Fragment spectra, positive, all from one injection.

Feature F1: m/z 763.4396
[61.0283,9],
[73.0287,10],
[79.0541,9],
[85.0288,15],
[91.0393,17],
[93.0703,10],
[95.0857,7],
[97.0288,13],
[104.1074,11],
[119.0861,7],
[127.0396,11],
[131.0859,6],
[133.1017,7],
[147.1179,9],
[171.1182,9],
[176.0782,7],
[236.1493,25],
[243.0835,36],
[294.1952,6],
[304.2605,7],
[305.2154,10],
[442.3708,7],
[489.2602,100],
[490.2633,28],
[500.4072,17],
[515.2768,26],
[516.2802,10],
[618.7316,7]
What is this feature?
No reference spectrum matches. No confident formula. Small ions: 133.1017 C10H13+, 131.0859 C10H11+, 127.0396 C6H7O3+, 119.0861 C9H11+, 104.1074 C5H14NO+, 97.0288 C5H5O2+, 95.0857 C7H11+, 93.0703 C7H9+, 91.0393 C3H7O3+, 85.0288 C4H5O2+, 79.0541 C6H7+, 73.0287 C3H5O2+, 61.0283 C2H5O2+. Elutes at 1279 s.

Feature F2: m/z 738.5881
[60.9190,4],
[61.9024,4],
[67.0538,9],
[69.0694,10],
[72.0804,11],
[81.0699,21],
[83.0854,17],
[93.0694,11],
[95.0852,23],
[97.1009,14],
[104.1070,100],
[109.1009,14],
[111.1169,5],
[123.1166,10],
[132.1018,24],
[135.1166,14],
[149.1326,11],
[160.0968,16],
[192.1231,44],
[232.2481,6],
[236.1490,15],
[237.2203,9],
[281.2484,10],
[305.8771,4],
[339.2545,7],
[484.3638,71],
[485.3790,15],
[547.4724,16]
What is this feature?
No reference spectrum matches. Tentative formulas, best first: C43H80NO8+, score 0.89. The first would be C43H79NO8 as [M+H]+. Assuming C43H80NO8+: fragment formulas: 547.4724 C35H63O4+, 484.3638 C27H50NO6+, 281.2484 C18H33O2+, 236.1490 C10H22NO5+, 192.1231 C8H18NO4+, 160.0968 C7H14NO3+, 149.1326 C11H17+, 135.1166 C10H15+, 132.1018 C6H14NO2+, 123.1166 C9H15+, 111.1169 C8H15+, 109.1009 C8H13+, 104.1070 C5H14NO+, 97.1009 C7H13+, 95.0852 C7H11+, 93.0694 C7H9+, 83.0854 C6H11+, 81.0699 C6H9+, 72.0804 C4H10N+, 69.0694 C5H9+, 67.0538 C5H7+. Elutes at 1255 s.

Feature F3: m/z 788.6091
[67.0542,9] C5H7+,
[72.0809,13],
[79.0540,6] C6H7+,
[91.0543,12] C7H7+,
[93.0701,10] C7H9+,
[95.0859,11] C7H11+,
[104.1069,100],
[105.1108,13],
[117.0705,8] C9H9+,
[119.0347,5] C4H7O4+,
[119.0859,10] C9H11+,
[122.1282,5],
[123.1175,6] C9H15+,
[131.0858,10] C10H11+,
[132.1015,21],
[145.0920,5],
[145.1016,7] C11H13+,
[178.1088,10],
[192.1234,33] C8H18NO4+,
[242.8625,7],
[287.9477,5],
[313.2751,7],
[385.3331,5],
[458.3601,10],
[483.8109,5],
[486.3841,19],
[532.3753,10],
[780.3975,5]
Annotation?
Best ion formula, uncertain: C40H86NO13+. This scan alone may not settle the call. Estimated probability 0.79. Elutes at 1251 s.

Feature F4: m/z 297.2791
[57.0697,17] C4H9+,
[67.0542,14] C5H7+,
[69.0698,62] C5H9+,
[71.0855,33] C5H11+,
[81.0698,54] C6H9+,
[83.0854,75] C6H11+,
[85.1011,22] C6H13+,
[93.0698,30] C7H9+,
[95.0855,76] C7H11+,
[97.0648,30] C6H9O+,
[97.1011,89] C7H13+,
[107.0855,44] C8H11+,
[109.1012,53] C8H13+,
[111.0805,27] C7H11O+,
[111.1168,45] C8H15+,
[121.1012,81] C9H13+,
[122.0714,16],
[123.1168,25] C9H15+,
[125.0962,27] C8H13O+,
[135.1170,100] C10H15+,
[139.1120,27] C9H15O+,
[149.1327,82] C11H17+,
[153.1277,20] C10H17O+,
[163.1484,47] C12H19+,
[177.1642,32],
[191.1799,26],
[247.2424,80] C18H31+ (loss of CH6O2),
[265.2529,49] C18H33O+ (loss of CH4O)
What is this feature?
Ion C19H37O2+, likely [M+H]+ of C19H36O2; structure open. Likely class: Fatty Acyls. Estimated probability 0.84. Elutes at 1250 s.

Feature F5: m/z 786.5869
[57.0697,4] C4H9+,
[72.0810,6] C4H10N+,
[79.0544,6] C6H7+,
[81.0702,9] C6H9+,
[86.0969,4] C5H12N+,
[91.0545,5] C7H7+,
[93.0703,6] C7H9+,
[95.0853,9] C7H11+,
[104.1069,100] C5H14NO+,
[105.0707,6] C8H9+,
[119.0863,6] C9H11+,
[121.1020,4] C9H13+,
[132.1018,25] C6H14NO2+,
[133.1017,4] C10H13+,
[160.0975,7] C7H14NO3+,
[178.1078,5] C7H16NO4+,
[184.0726,10] C9H12O4+•,
[190.1087,4],
[192.1235,22] C8H18NO4+,
[458.3481,23] C25H48NO6+,
[459.3613,4],
[558.3992,11] C30H56NO8+
Which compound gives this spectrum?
Best ion formula, uncertain: C47H80NO8+. Elutes at 1243 s.

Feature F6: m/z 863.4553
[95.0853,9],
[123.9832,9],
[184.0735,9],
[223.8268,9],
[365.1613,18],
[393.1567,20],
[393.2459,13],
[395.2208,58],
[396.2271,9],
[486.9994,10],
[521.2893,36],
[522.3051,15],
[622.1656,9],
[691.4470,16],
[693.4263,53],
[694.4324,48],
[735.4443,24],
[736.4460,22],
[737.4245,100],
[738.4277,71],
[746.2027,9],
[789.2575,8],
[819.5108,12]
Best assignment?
The ion is C47H68NaO13+. Another ion of the same compound would help confirm this. Elutes at 1263 s.

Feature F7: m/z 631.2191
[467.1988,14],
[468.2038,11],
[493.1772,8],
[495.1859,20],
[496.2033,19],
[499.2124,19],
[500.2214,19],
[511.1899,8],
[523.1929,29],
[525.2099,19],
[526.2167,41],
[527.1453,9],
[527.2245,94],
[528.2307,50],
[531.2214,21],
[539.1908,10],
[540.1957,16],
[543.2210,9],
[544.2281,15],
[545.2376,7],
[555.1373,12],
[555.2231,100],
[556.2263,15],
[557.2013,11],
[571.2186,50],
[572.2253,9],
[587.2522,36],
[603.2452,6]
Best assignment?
Best ion formula, uncertain: C36H31N4O7+. This scan alone may not settle the call. Elutes at 1269 s.

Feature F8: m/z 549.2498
[67.0542,4] C5H7+,
[81.0697,7] C6H9+,
[95.0856,9] C7H11+,
[109.1010,7] C8H13+,
[121.1015,4] C9H13+,
[421.2386,6],
[448.2264,9] C31H30NO2+,
[461.1954,7],
[476.1362,6],
[476.1659,7],
[476.2205,99] C30H28N4O2+•,
[477.1878,5],
[477.2668,90] C31H33N4O+ (loss of C2O3),
[478.2697,9],
[488.2340,6] C32H30N3O2+ (loss of CH3NO2),
[489.2288,9] C31H29N4O2+ (loss of C2H4O2),
[490.2482,5] C32H32N3O2+ (loss of CHNO2),
[493.2332,6],
[493.2834,6],
[503.1525,5],
[503.1848,9],
[503.2443,100] C32H31N4O2+ (loss of CH2O2),
[504.2496,14],
[505.2605,40] C32H33N4O2+ (loss of CO2),
[521.1935,7],
[521.2548,73] C32H33N4O3+ (loss of CO),
[522.2741,6],
[531.2543,11]
What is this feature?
Best ion formula, uncertain: C33H33N4O4+. Estimated probability 0.58. Elutes at 1283 s.
Chance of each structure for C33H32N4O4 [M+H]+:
  C=Cc1c(C)c2cc3nc4c5c6[nH]c(cc7nc(cc1[nH]2)C(C)=C7CC)c(C)c6C(=O)OC5(O)C(=O)CCC4C3C: 9%
  C=CC1=C(C)c2cc3[nH]c(c4c5[nH]c(cc6nc(cc1n2)C(C)=C6CC)c(C)c5C(=O)OC4=O)C(CCC=O)C3C (in silico): 5%
  not listed: 86%

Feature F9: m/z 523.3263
[71.0854,17] C5H11+,
[81.0700,20] C6H9+,
[83.0493,22] C5H7O+,
[95.0491,17] C6H7O+,
[95.0856,21] C7H11+,
[109.1011,43] C8H13+,
[121.1014,16] C9H13+,
[127.0754,46] C7H11O2+,
[149.0963,23] C10H13O+,
[155.0700,51] C8H11O3+,
[167.0700,18] C9H11O3+,
[245.1540,47] C16H21O2+,
[259.1701,18] C17H23O2+,
[299.2006,60] C20H27O2+,
[317.1781,21],
[323.2023,18],
[327.1619,17],
[327.1984,32],
[351.1990,17],
[365.2159,21],
[371.2201,26],
[383.2233,30],
[395.2596,29] C26H35O3+,
[405.2413,26] C27H33O3+,
[423.2605,20],
[427.2857,41] C27H39O4+ (loss of C2H8O4),
[437.2694,64] C28H37O4+ (loss of CH10O4),
[455.2799,100] C28H39O5+ (loss of CH8O3)
What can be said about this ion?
Ion C29H47O8+, likely [M+H]+ of C29H46O8; structure open. Estimated probability 0.75. Elutes at 1238 s.

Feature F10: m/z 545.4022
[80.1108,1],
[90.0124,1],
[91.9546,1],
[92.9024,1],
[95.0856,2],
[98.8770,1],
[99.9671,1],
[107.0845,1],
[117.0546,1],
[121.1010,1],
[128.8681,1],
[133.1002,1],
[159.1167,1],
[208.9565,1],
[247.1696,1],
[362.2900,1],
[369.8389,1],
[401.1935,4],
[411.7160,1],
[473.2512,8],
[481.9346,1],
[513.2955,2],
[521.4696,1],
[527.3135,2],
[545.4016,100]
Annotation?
Best ion formula, uncertain: C28H58NaO8+. Another ion of the same compound would help confirm this. Elutes at 1237 s.

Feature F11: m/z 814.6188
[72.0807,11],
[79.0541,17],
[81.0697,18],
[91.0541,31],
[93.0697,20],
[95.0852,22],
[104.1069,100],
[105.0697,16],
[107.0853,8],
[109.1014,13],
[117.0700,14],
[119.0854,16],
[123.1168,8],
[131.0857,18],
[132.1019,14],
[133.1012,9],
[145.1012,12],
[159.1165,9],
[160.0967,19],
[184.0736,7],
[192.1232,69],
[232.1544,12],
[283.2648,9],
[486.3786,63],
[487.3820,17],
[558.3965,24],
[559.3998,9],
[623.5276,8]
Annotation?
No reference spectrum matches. No confident formula. Small ions: 160.0967 C7H14NO3+, 159.1165 C12H15+, 145.1012 C11H13+, 133.1012 C10H13+, 132.1019 C6H14NO2+, 131.0857 C10H11+, 123.1168 C9H15+, 119.0854 C9H11+, 117.0700 C9H9+, 109.1014 C8H13+, 107.0853 C8H11+, 105.0697 C8H9+, 104.1069 C5H14NO+, 95.0852 C7H11+, 93.0697 C7H9+, 91.0541 C7H7+, 81.0697 C6H9+, 79.0541 C6H7+, 72.0807 C4H10N+. Commonly read as 104.1069 (choline), 91.0541 (benzyl or tropylium), though other structures fit. Elutes at 1261 s.

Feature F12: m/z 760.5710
[60.0800,7] C3H10N+,
[67.0537,7] C5H7+,
[71.0851,7] C5H11+,
[72.0804,13] C4H10N+,
[79.0538,10] C6H7+,
[81.0695,12] C6H9+,
[83.0852,8] C6H11+,
[85.1010,8] C6H13+,
[86.0961,7] C5H12N+,
[91.0539,14] C7H7+,
[93.0695,8] C7H9+,
[95.0851,15] C7H11+,
[104.1068,100] C5H14NO+,
[105.0694,10] C8H9+,
[119.0856,16] C9H11+,
[131.0856,7] C10H11+,
[132.1019,20] C6H14NO2+,
[133.1011,6] C10H13+,
[145.0999,7],
[160.0964,10] C7H14NO3+,
[184.0732,21] C9H12O4+•,
[192.1227,33] C8H18NO4+,
[232.1539,14] C11H22NO4+,
[283.2619,6],
[313.2735,20] C19H37O3+,
[486.3790,55] C27H52NO6+,
[487.3912,9],
[504.3322,23] C29H46NO6+
Identity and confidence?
Ion C45H78NO8+, likely [M+H]+ of C45H77NO8; structure open. Likely class: Glycerolipids. Estimated probability 0.72. Elutes at 1242 s.

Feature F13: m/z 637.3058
[58.9111,5],
[70.9996,6],
[83.0494,10] C5H7O+,
[103.1290,6],
[147.1174,29] C11H15+,
[158.0745,6],
[163.1849,6],
[239.0483,18],
[242.0088,11],
[267.8172,6],
[337.0237,100] C11H15O8P2+,
[393.0874,66] C15H23O8P2+,
[460.0942,10],
[465.3707,6],
[469.1172,26] C21H27O8P2+,
[525.1962,34],
[581.2615,19],
[608.4175,6],
[634.2393,7]
What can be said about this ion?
Tentatively CC(C)(C)c1ccc(OP2(=O)OCC3(CO2)COP(=O)(Oc2ccc(C(C)(C)C)cc2C(C)(C)C)OC3)c(C(C)(C)C)c1 (C33H50O8P2, [M+H]+). This scan alone may not settle the call. Estimated probability 0.60. Elutes at 1253 s.
Chance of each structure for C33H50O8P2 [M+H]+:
  CC(C)(C)c1ccc(OP2(=O)OCC3(CO2)COP(=O)(Oc2ccc(C(C)(C)C)cc2C(C)(C)C)OC3)c(C(C)(C)C)c1: 60%
  not listed: 40%

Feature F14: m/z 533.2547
[500.2214,7],
[505.2626,9],
[515.1495,6],
[515.1826,8],
[515.2449,100] C33H31N4O2+ (loss of H2O),
[516.2479,36],
[533.2553,23] C33H33N4O3+ (precursor)
Identity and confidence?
Best ion formula, uncertain: C33H33N4O3+. Estimated probability 0.60. Elutes at 1278 s.

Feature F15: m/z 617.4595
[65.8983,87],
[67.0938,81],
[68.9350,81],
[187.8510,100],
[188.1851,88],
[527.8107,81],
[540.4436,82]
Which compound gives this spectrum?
The ion is C32H66NaO9+. Another ion of the same compound would help confirm this. Elutes at 1282 s.

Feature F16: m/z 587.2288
[455.2232,22],
[456.2281,16],
[481.2027,14],
[482.2099,35],
[483.1608,5],
[483.2179,78],
[484.2244,48],
[485.2359,8],
[486.2039,4],
[487.2141,16] C31H27N4O2+,
[488.2187,4],
[496.2036,12] C33H26N3O2+ (loss of C2H5NO3),
[497.2068,5],
[499.2134,14] C32H27N4O2+ (loss of C3H4O3),
[500.2342,19] C33H30N3O2+ (loss of C2HNO3),
[501.2253,9],
[509.2002,5],
[511.1524,9],
[511.2131,100] C33H27N4O2+ (loss of C2H4O3),
[512.2174,33],
[513.2070,6],
[514.2454,5],
[527.1457,5],
[527.2238,52],
[528.2276,21],
[543.1747,5],
[543.2568,36],
[544.2442,14]
Which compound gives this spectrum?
Best ion formula, uncertain: C35H31N4O5+. Estimated probability 0.51. Elutes at 1281 s.
Chance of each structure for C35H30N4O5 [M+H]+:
  C=CC1=C(C)c2cc3[nH]c(cc4nc(c5c6[nH]c(cc1n2)c(C)c6C(O)=C5C(=O)OC)C(C=CC(=O)O)=C4C)c(C)c3C=C: 30%
  C=CC1=C(C)c2cc3[nH]c(c(C=CC4OO4)c3C)c3c4nc(cc5[nH]c(cc1n2)c(C)c5C=C)C(C)=C4C(=O)C3C(=O)OC: 10%
  not listed: 60%

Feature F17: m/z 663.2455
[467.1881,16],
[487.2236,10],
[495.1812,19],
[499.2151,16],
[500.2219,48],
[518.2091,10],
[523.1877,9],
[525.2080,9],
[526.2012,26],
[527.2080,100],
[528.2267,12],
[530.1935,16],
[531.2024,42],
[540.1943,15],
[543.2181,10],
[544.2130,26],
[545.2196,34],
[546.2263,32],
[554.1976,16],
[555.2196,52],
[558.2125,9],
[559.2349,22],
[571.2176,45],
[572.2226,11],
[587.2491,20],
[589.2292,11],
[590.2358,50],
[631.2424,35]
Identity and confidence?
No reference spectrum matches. No confident formula. Neutral losses: C5H8O4 to 531.2024. Elutes at 1268 s.

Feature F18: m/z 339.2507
[67.0542,1] C5H7+,
[69.0696,1] C5H9+,
[81.0696,1] C6H9+,
[83.0853,2] C6H11+,
[93.0697,1] C7H9+,
[95.0855,3] C7H11+,
[97.1012,2] C7H13+,
[101.9064,1],
[107.0856,1] C8H11+,
[109.1011,1] C8H13+,
[114.8782,1],
[119.0858,1] C9H11+,
[121.1011,2] C9H13+,
[123.1166,2] C9H15+,
[135.0798,1] C9H11O+,
[135.1162,1] C10H15+,
[139.0859,1],
[140.1559,1],
[149.1327,1] C11H17+,
[163.1478,1] C12H19+,
[166.0647,1],
[189.1269,1],
[281.2317,1],
[282.7311,1],
[321.2231,1],
[324.1552,1],
[339.2504,100] C18H36NaO4+ (precursor)
Which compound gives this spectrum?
[M+Na]+ of C18H36O4; a weak lead is 9,10-Dihydroxystearic acid, CCCCCCCCC(O)C(O)CCCCCCCC(=O)O or something close to it. This scan alone may not settle the call. Estimated probability 0.57. Elutes at 1249 s.
Chance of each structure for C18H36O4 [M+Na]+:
  9,10-Dihydroxystearic acid, CCCCCCCCC(O)C(O)CCCCCCCC(=O)O: 57%
  9,18-dihydroxyoctadecanoic acid, O=C(O)CCCCCCCC(O)CCCCCCCCCO: 3%
  10,18-dihydroxyoctadecanoic acid, O=C(O)CCCCCCCCC(O)CCCCCCCCO: 3%
  not listed: 37%

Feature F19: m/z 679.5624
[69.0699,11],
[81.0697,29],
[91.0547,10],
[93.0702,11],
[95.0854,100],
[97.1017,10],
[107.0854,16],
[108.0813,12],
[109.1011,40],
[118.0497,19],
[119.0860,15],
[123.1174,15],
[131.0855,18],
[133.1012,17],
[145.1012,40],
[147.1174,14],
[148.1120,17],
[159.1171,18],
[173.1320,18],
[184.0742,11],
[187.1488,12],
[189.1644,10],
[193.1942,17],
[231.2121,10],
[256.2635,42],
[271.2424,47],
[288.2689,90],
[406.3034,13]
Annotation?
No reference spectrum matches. Tentative formulas, best first: C40H75N2O6+, score 0.57. Assuming C40H75N2O6+: fragment formulas: 288.2689 C20H34N+, 271.2424 C20H31+, 256.2635 C16H34NO+, 189.1644 C14H21+, 187.1488 C14H19+, 173.1320 C13H17+, 159.1171 C12H15+, 148.1120 C10H14N+, 147.1174 C11H15+, 145.1012 C11H13+, 133.1012 C10H13+, 131.0855 C10H11+, 123.1174 C9H15+, 119.0860 C9H11+, 118.0497 C4H8NO3+, 109.1011 C8H13+, 108.0813 C7H10N+, 107.0854 C8H11+, 97.1017 C7H13+, 95.0854 C7H11+, 93.0702 C7H9+, 91.0547 C7H7+, 81.0697 C6H9+, 69.0699 C5H9+. Elutes at 1276 s.

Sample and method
Source given for the study: environmental samples
Instrument: Q Exactive
Preparation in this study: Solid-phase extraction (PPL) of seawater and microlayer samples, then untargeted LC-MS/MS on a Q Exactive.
Sample: setting: seaspray mesocosm; material: total organic matter; extract: solid-phase extraction (PPL)
Study: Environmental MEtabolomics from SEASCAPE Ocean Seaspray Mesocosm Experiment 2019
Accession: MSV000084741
